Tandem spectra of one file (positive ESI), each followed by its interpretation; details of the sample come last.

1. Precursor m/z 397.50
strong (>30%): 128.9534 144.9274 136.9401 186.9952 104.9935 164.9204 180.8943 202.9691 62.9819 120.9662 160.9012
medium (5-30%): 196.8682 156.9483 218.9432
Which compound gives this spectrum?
Likely inorganic or metal-containing ion. Estimated probability 0.80. RT = 240 s

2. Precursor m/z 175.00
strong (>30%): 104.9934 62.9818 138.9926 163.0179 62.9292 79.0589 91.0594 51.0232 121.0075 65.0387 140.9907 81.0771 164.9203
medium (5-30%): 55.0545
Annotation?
Likely inorganic or metal-containing ion. This scan alone may not settle the call. Estimated probability 0.78. RT = 240 s

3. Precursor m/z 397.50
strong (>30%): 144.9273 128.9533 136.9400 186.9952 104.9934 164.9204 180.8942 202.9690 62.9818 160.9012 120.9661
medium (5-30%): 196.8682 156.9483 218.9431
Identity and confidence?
Likely inorganic or metal-containing ion. Estimated probability 0.80. RT = 241 s

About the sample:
Organism listed for the study: Air samples (PM2.5)
Instrument: Q Exactive HF-X
Preparation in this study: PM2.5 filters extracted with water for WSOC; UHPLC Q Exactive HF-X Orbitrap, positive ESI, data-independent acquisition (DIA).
Material: PM2.5 air particulate
Extract: water (water-soluble organic compounds)
Title: MCOH LC-Orbitrap HRMS ESI+ WSOC Dataset
